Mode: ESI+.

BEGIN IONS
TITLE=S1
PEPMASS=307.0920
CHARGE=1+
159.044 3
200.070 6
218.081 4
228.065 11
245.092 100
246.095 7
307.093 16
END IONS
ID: Best ion formula, uncertain: C14H15N2O6+. This scan alone may not settle the call. Elutes at 2.9 min.
Fragment ions: m/z 200.070 C12H10NO2+; m/z 218.081 C12H12NO3+ (loss of C2H3NO3); m/z 228.065 C13H10NO3+ (loss of CH5NO3); m/z 245.092 C13H13N2O3+ (loss of CH2O3); m/z 307.093 C14H15N2O6+ precursor

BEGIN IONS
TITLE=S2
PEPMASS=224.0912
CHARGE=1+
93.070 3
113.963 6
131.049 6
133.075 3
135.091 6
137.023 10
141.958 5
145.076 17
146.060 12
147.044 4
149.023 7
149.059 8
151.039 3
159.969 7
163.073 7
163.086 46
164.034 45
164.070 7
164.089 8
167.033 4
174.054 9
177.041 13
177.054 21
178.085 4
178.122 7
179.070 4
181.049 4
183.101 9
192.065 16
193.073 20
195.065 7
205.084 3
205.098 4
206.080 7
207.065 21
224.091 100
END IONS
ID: Composition C11H14NO4+; not identified further. Elutes at 2.8 min.
Fragment ions: m/z 93.070 C7H9+; m/z 131.049 C9H7O+ (loss of C2H7NO3); m/z 137.023 C7H5O3+ (loss of C4H9NO); m/z 146.060 C9H8NO+ (loss of C2H6O3); m/z 147.044 C9H7O2+ (loss of C2H7NO2); m/z 149.023 C8H5O3+ (loss of C3H9NO); m/z 149.059 C9H9O2+ (loss of C2H5NO2); m/z 151.039 C8H7O3+ (loss of C3H7NO); m/z 164.034 C8H6NO3+ (loss of C3H8O); m/z 164.070 C9H10NO2+ (loss of C2H4O2); m/z 167.033 C8H7O4+ (loss of C3H7N); m/z 174.054 C10H8NO2+ (loss of CH6O2); m/z 177.041 C9H7NO3+•; m/z 177.054 C10H9O3+ (loss of CH5NO); m/z 178.085 C10H12NO2+ (loss of CH2O2); m/z 179.070 C10H11O3+ (loss of CH3NO); m/z 181.049 C9H9O4+ (loss of C2H5N); m/z 192.065 C10H10NO3+ (loss of CH4O); m/z 193.073 C10H11NO3+•; m/z 195.065 C10H11O4+ (loss of CH3N); m/z 206.080 C11H12NO3+ (loss of H2O); m/z 207.065 C11H11O4+ (loss of NH3); m/z 224.091 C11H14NO4+ precursor

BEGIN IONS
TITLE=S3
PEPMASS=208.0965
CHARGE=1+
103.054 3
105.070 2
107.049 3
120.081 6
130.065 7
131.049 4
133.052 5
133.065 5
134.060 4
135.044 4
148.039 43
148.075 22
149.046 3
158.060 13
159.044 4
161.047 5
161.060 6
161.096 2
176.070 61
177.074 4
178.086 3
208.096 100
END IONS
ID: Ion C11H14NO3+, likely [M+H]+ of C11H13NO3; structure open. Elutes at 2.5 min.
Fragment ions: m/z 103.054 C8H7+; m/z 107.049 C7H7O+; m/z 120.081 C8H10N+ (loss of C3H4O3); m/z 130.065 C9H8N+ (loss of C2H6O3); m/z 131.049 C9H7O+ (loss of C2H7NO2); m/z 133.065 C9H9O+ (loss of C2H5NO2); m/z 134.060 C8H8NO+ (loss of C3H6O2); m/z 135.044 C8H7O2+ (loss of C3H7NO); m/z 148.039 C8H6NO2+ (loss of C3H8O); m/z 148.075 C9H10NO+ (loss of C2H4O2); m/z 158.060 C10H8NO+ (loss of CH6O2); m/z 159.044 C10H7O2+ (loss of CH7NO); m/z 161.060 C10H9O2+ (loss of CH5NO); m/z 176.070 C10H10NO2+ (loss of CH4O); m/z 178.086 C10H12NO2+ (loss of CH2O); m/z 208.096 C11H14NO3+ precursor

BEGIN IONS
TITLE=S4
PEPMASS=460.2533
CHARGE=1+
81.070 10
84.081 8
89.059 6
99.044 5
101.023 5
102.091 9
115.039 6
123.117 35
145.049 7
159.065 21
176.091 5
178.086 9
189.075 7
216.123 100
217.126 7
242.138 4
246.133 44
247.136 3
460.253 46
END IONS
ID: Best ion formula, uncertain: C22H38NO9+. Elutes at 3.0 min.
Fragment ions: m/z 81.070 C6H9+; m/z 84.081 C5H10N+; m/z 89.059 C4H9O2+; m/z 99.044 C5H7O2+; m/z 101.023 C4H5O3+; m/z 102.091 C5H12NO+; m/z 115.039 C5H7O3+; m/z 123.117 C9H15+; m/z 145.049 C6H9O4+; m/z 159.065 C7H11O4+; m/z 176.091 C7H14NO4+; m/z 178.086 C10H12NO2+; m/z 189.075 C8H13O5+; m/z 216.123 C10H18NO4+; m/z 242.138 C12H20NO4+; m/z 246.133 C11H20NO5+; m/z 460.253 C22H38NO9+ precursor

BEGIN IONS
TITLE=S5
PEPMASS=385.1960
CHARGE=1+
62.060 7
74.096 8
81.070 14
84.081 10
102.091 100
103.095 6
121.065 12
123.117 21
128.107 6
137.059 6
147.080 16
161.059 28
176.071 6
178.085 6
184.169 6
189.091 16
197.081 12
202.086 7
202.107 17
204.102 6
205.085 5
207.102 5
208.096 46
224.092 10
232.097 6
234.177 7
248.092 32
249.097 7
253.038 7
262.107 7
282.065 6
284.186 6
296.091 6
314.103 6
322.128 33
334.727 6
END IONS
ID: Fragments with one fitting formula: 137.059 C8H9O2+, 128.107 C7H14NO+, 123.117 C9H15+, 121.065 C8H9O+, 102.091 C5H12NO+, 84.081 C5H10N+, 81.070 C6H9+, 74.096 C4H12N+, 62.060 C2H8NO+. Formula candidates: C18H29N2O7+ (87% of fragment height). Elutes at 2.7 min.

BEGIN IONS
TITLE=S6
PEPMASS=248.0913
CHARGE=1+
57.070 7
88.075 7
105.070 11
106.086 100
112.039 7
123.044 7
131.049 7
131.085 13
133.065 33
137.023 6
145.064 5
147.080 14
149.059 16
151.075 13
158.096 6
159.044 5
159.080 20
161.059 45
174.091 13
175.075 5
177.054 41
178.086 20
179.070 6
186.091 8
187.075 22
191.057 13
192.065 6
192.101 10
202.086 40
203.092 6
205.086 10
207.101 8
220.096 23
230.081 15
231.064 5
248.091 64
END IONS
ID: Composition C13H14NO4+; not identified further. Elutes at 2.5 min.
Fragment ions: m/z 57.070 C4H9+; m/z 105.070 C8H9+; m/z 112.039 C5H6NO2+; m/z 123.044 C7H7O2+; m/z 131.049 C9H7O+; m/z 131.085 C10H11+; m/z 133.065 C9H9O+; m/z 137.023 C7H5O3+; m/z 145.064 C10H9O+; m/z 147.080 C10H11O+; m/z 149.059 C9H9O2+ (loss of C4H5NO2); m/z 151.075 C9H11O2+ (loss of C4H3NO2); m/z 158.096 C11H12N+ (loss of C2H2O4); m/z 159.044 C10H7O2+ (loss of C3H7NO2); m/z 159.080 C11H11O+ (loss of C2H3NO3); m/z 161.059 C10H9O2+ (loss of C3H5NO2); m/z 174.091 C11H12NO+ (loss of C2H2O3); m/z 175.075 C11H11O2+ (loss of C2H3NO2); m/z 177.054 C10H9O3+ (loss of C3H5NO); m/z 178.086 C10H12NO2+ (loss of C3H2O2); m/z 179.070 C10H11O3+ (loss of C3H3NO); m/z 186.091 C12H12NO+ (loss of CH2O3); m/z 187.075 C12H11O2+ (loss of CH3NO2); m/z 191.057 C10H9NO3+•; m/z 192.065 C10H10NO3+ (loss of C3H4O); m/z 192.101 C11H14NO2+ (loss of C2O2); m/z 202.086 C12H12NO2+ (loss of CH2O2); m/z 205.086 C12H13O3+ (loss of HNCO); m/z 220.096 C12H14NO3+ (loss of CO); m/z 230.081 C13H12NO3+ (loss of H2O); m/z 231.064 C13H11O4+ (loss of NH3); m/z 248.091 C13H14NO4+ precursor

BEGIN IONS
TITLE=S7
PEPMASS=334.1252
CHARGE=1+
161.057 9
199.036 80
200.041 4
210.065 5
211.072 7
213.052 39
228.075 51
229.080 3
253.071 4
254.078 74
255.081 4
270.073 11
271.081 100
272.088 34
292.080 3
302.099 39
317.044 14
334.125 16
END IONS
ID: [M+Na]+ of C15H21NO6, probably Spirostaphylotrichin X, CCC=C1C=CC(=O)C(O)C12C(=O)N(OC)C(C)(OC)C2O. Elutes at 2.8 min.
Candidates for C15H21NO6 [M+Na]+, with the chance of each: Spirostaphylotrichin X, CCC=C1C=CC(=O)C(O)C12C(=O)N(OC)C(C)(OC)C2O, p=71%; none of these, p=29%
Fragment ions: m/z 161.057 C8H10NaO2+; m/z 199.036 C10H8NaO3+; m/z 211.072 C12H12NaO2+; m/z 213.052 C11H10NaO3+; m/z 228.075 C12H13NaO3+•; m/z 272.088 C13H15NNaO4+ (loss of C2H6O2); m/z 302.099 C14H17NNaO5+ (loss of CH4O); m/z 334.125 C15H21NNaO6+ precursor

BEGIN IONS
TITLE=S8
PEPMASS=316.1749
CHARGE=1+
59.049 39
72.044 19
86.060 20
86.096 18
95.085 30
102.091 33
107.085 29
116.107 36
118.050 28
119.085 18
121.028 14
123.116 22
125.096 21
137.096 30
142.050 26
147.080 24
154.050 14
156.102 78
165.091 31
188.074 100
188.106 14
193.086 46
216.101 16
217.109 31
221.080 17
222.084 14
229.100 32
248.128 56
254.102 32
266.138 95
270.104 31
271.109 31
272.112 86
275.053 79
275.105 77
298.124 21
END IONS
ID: Best ion formula, uncertain: C15H26NO6+. Elutes at 2.9 min.
Fragment ions: m/z 59.049 C3H7O+; m/z 72.044 C3H6NO+; m/z 86.060 C4H8NO+; m/z 86.096 C5H12N+; m/z 95.085 C7H11+; m/z 102.091 C5H12NO+; m/z 107.085 C8H11+; m/z 116.107 C6H14NO+; m/z 118.050 C4H8NO3+; m/z 119.085 C9H11+; m/z 121.028 C7H5O2+; m/z 123.116 C9H15+; m/z 125.096 C8H13O+; m/z 137.096 C9H13O+; m/z 142.050 C6H8NO3+; m/z 147.080 C10H11O+; m/z 154.050 C7H8NO3+; m/z 156.102 C8H14NO2+; m/z 165.091 C10H13O2+; m/z 188.106 C12H14NO+; m/z 216.101 C13H14NO2+; m/z 217.109 C13H15NO2+•; m/z 221.080 C12H13O4+ (loss of C3H13NO2); m/z 248.128 C14H18NO3+ (loss of CH8O3); m/z 254.102 C12H16NO5+ (loss of C3H10O); m/z 266.138 C14H20NO4+ (loss of CH6O2); m/z 272.112 C12H18NO6+ (loss of C3H8)

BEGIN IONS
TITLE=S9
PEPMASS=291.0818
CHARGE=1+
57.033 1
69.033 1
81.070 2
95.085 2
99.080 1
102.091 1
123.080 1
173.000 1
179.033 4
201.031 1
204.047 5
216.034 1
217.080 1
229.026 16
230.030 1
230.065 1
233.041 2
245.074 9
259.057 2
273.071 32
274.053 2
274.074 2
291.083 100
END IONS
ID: Neutral losses: H2O to 273.071. Fragments with one fitting formula: 95.085 C7H11+, 81.070 C6H9+. Elutes at 2.9 min.

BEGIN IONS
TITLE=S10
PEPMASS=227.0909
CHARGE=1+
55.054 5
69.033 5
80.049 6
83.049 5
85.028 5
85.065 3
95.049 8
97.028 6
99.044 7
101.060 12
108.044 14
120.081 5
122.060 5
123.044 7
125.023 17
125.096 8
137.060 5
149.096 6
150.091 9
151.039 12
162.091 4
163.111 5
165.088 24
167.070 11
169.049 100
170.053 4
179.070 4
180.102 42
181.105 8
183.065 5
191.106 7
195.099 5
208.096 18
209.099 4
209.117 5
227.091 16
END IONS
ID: Ion C11H15O5+, likely [M+H]+ of C11H14O5; structure open. Elutes at 2.8 min.
Fragment ions: m/z 55.054 C4H7+; m/z 69.033 C4H5O+; m/z 83.049 C5H7O+; m/z 85.028 C4H5O2+; m/z 95.049 C6H7O+; m/z 97.028 C5H5O2+; m/z 99.044 C5H7O2+; m/z 101.060 C5H9O2+; m/z 123.044 C7H7O2+; m/z 125.023 C6H5O3+; m/z 125.096 C8H13O+; m/z 137.060 C8H9O2+ (loss of C3H6O3); m/z 149.096 C10H13O+ (loss of CH2O4); m/z 151.039 C8H7O3+ (loss of C3H8O2); m/z 167.070 C9H11O3+ (loss of C2H4O2); m/z 169.049 C8H9O4+ (loss of C3H6O); m/z 179.070 C10H11O3+ (loss of CH4O2); m/z 183.065 C9H11O4+ (loss of C2H4O); m/z 227.091 C11H15O5+ precursor

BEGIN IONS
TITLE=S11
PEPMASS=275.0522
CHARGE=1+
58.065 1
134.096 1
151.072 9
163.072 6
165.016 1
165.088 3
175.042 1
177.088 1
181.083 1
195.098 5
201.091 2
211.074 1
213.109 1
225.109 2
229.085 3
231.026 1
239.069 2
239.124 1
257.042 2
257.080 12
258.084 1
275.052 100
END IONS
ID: Best ion formula, uncertain: C12H12NaO6+. This ion alone may not settle the call. Elutes at 2.4 min.

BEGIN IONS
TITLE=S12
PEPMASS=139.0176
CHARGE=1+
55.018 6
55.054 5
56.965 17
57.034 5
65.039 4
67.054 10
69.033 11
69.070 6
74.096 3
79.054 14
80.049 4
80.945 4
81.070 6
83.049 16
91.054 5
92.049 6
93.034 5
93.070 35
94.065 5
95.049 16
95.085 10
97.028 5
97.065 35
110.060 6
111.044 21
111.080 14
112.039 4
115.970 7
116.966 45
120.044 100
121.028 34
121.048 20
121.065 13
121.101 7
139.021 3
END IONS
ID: Fragments with one fitting formula: 92.049 C6H6N+, 57.034 C3H5O+, 55.054 C4H7+. Elutes at 2.8 min.

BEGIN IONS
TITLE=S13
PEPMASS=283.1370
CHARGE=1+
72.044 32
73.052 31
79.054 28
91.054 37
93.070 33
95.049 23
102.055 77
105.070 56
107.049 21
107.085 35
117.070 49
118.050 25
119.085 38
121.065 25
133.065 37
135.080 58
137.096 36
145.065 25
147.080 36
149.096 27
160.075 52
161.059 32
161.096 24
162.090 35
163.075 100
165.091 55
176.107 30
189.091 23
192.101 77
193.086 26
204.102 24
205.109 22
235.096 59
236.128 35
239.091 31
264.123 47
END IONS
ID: Fragments with one fitting formula: 165.091 C10H13O2+, 149.096 C10H13O+, 137.096 C9H13O+, 135.080 C9H11O+, 121.065 C8H9O+, 119.085 C9H11+, 118.050 C4H8NO3+, 117.070 C9H9+, 107.085 C8H11+, 107.049 C7H7O+, 105.070 C8H9+, 102.055 C4H8NO2+, 95.049 C6H7O+, 93.070 C7H9+, 91.054 C7H7+, 79.054 C6H7+, 72.044 C3H6NO+. Often a marker: 91.054 (benzyl or tropylium); isomers are possible. Elutes at 2.5 min.

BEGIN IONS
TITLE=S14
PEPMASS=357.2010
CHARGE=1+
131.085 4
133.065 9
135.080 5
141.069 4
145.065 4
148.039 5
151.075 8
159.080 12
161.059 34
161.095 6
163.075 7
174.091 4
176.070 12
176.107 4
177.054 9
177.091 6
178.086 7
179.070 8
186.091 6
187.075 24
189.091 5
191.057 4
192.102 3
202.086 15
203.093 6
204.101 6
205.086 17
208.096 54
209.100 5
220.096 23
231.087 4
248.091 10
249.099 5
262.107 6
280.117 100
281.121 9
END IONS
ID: Best ion formula, uncertain: C17H29N2O6+. Elutes at 2.8 min.
Fragment ions: m/z 131.085 C10H11+; m/z 133.065 C9H9O+; m/z 135.080 C9H11O+; m/z 141.069 C11H9+; m/z 145.065 C10H9O+; m/z 148.039 C8H6NO2+; m/z 151.075 C9H11O2+; m/z 159.080 C11H11O+; m/z 161.059 C10H9O2+; m/z 161.095 C11H13O+; m/z 163.075 C10H11O2+; m/z 176.070 C10H10NO2+; m/z 176.107 C11H14NO+; m/z 177.054 C10H9O3+; m/z 177.091 C11H13O2+; m/z 178.086 C10H12NO2+; m/z 179.070 C10H11O3+; m/z 186.091 C12H12NO+; m/z 187.075 C12H11O2+; m/z 189.091 C12H13O2+; m/z 208.096 C11H14NO3+; m/z 262.107 C14H16NO4+ (loss of C3H13NO2); m/z 280.117 C14H18NO5+ (loss of C3H11NO)

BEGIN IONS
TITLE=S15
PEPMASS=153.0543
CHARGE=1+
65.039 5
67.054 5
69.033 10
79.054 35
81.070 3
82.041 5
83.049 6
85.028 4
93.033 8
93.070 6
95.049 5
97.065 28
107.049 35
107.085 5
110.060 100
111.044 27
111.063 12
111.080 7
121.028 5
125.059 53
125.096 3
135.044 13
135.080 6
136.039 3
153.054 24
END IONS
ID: Composition C8H9O3+; not identified further. Elutes at 2.4 min.
Fragment ions: m/z 65.039 C5H5+ (loss of C3H4O3); m/z 67.054 C5H7+ (loss of C3H2O3); m/z 69.033 C4H5O+ (loss of C4H4O2); m/z 79.054 C6H7+ (loss of C2H2O3); m/z 83.049 C5H7O+ (loss of C3H2O2); m/z 85.028 C4H5O2+ (loss of C4H4O); m/z 93.033 C6H5O+ (loss of C2H4O2); m/z 95.049 C6H7O+ (loss of C2H2O2); m/z 97.065 C6H9O+ (loss of C2O2); m/z 107.049 C7H7O+ (loss of CH2O2); m/z 111.044 C6H7O2+ (loss of C2H2O); m/z 121.028 C7H5O2+ (loss of CH4O); m/z 125.059 C7H9O2+ (loss of CO); m/z 135.044 C8H7O2+ (loss of H2O); m/z 153.054 C8H9O3+ precursor

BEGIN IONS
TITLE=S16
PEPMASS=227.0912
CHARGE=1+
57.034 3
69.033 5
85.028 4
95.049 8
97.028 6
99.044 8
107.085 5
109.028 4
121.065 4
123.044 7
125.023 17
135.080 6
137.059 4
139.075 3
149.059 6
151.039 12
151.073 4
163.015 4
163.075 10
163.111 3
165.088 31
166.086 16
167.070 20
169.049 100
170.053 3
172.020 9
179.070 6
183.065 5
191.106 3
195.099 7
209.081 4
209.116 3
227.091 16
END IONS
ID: Ion C11H15O5+, likely [M+H]+ of C11H14O5; structure open. Elutes at 3.0 min.
Fragment ions: m/z 69.033 C4H5O+; m/z 95.049 C6H7O+; m/z 97.028 C5H5O2+; m/z 99.044 C5H7O2+; m/z 107.085 C8H11+; m/z 123.044 C7H7O2+; m/z 125.023 C6H5O3+; m/z 135.080 C9H11O+ (loss of C2H4O4); m/z 137.059 C8H9O2+ (loss of C3H6O3); m/z 149.059 C9H9O2+ (loss of C2H6O3); m/z 151.039 C8H7O3+ (loss of C3H8O2); m/z 163.075 C10H11O2+ (loss of CH2O2 + H2O); m/z 167.070 C9H11O3+ (loss of C2H4O2); m/z 169.049 C8H9O4+ (loss of C3H6O); m/z 179.070 C10H11O3+ (loss of CH4O2); m/z 183.065 C9H11O4+ (loss of C2H4O); m/z 227.091 C11H15O5+ precursor

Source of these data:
Species: Alternaria
Instrument: Q Exactive
Time: 3 weeks
Material: fungal culture extract
Extract: ethyl acetate
Method: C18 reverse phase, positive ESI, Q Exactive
Title: Chemical and Genetic Fungal Diversity
Repository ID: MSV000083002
